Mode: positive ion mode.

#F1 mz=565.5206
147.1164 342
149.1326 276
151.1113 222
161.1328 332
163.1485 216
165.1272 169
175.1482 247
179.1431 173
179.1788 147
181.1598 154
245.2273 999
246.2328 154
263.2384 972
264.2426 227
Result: Ion formula C36H69O4+; adduct and structure open. tR 544 s.

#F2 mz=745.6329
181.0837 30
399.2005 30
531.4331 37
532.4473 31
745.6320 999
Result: Best ion formula, uncertain: C45H86NaO6+. tR 620 s.

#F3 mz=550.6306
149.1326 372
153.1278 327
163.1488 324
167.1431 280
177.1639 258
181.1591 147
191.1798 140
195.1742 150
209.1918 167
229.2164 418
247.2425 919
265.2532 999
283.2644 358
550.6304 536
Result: Fragments with one fitting formula: 167.1431 C11H19O+, 149.1326 C11H17+. tR 554 s.

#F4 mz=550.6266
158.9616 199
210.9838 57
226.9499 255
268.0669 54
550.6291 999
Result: Reads as inorganic or metal-containing ion. (p = 0.65). tR 666 s.

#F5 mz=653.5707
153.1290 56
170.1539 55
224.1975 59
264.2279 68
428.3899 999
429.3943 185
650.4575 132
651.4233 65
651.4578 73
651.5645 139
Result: Best ion formula, uncertain: C40H77O6+. Another ion of the same compound would help confirm this. tR 554 s.

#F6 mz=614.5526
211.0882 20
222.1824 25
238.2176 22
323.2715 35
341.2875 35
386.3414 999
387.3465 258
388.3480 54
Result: Ranked ion formulas (unconfirmed): C40H72NO3+, score 0.25. tR 567 s.

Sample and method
Acquired on: maXis
Sample metadata: method: LC-MS/MS, maXis Q-ToF, positive mode; material: synthetic acyl ester mixture with fatty acid C14:0; run type: standard
Data set: Synthetic mixtures of acyl esters
MassIVE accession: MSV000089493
